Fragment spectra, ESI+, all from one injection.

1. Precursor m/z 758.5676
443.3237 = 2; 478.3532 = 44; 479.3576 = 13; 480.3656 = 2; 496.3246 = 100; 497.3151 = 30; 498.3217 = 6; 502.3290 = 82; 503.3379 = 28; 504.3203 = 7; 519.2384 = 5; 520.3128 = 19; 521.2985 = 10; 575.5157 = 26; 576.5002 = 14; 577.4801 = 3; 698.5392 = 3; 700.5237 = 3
Ion formula probably C42H81NO8P+. This scan alone may not settle the call. Estimated probability 0.75. tR 11.7 min.

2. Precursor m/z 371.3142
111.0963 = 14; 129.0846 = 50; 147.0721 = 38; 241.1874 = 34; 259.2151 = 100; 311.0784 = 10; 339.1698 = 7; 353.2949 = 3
Ion formula probably C22H43O4+. This scan alone may not settle the call. Some main peaks are unassigned, so the spectrum may be mixed. tR 11.7 min.

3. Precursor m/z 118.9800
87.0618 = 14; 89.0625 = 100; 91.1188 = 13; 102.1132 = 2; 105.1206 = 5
Reads as inorganic or metal-containing ion. This scan alone may not settle the call. Estimated probability 0.78. tR 11.7 min.

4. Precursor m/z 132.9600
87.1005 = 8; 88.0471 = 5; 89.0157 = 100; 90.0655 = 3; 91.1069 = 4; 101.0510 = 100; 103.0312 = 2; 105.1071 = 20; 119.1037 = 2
Reads as inorganic or metal-containing ion. This scan alone may not settle the call. Estimated probability 0.78. tR 11.7 min.

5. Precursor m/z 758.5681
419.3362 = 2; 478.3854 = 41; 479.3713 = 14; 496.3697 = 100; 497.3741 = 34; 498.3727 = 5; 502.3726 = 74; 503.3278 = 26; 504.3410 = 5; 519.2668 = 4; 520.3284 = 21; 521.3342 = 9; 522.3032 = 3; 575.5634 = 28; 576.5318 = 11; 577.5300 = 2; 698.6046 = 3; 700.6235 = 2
Ion formula probably C42H81NO8P+. This scan alone may not settle the call. Estimated probability 0.68. tR 11.7 min.

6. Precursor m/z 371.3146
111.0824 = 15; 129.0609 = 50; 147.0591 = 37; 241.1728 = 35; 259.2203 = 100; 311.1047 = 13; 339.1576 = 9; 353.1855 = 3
Ion formula probably C22H43O4+. This scan alone may not settle the call. Some main peaks are unassigned, so the spectrum may be mixed. tR 11.7 min.

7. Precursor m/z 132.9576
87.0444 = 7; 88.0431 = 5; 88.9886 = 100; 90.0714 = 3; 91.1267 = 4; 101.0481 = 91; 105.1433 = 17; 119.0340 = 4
Reads as inorganic or metal-containing ion. This scan alone may not settle the call. Estimated probability 0.64. tR 11.7 min.

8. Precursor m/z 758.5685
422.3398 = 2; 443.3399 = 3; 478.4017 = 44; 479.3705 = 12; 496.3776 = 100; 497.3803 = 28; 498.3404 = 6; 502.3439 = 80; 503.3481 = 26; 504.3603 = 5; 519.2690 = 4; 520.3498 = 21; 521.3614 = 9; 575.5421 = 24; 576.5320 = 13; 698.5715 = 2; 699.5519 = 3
Ion formula probably C42H81NO8P+. This scan alone may not settle the call. Estimated probability 0.70. tR 11.7 min.

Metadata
Species: Homo sapiens
Instrument: LTQ Orbitrap Velos (Thermo Scientific)
Material: maternal plasma
Dataset: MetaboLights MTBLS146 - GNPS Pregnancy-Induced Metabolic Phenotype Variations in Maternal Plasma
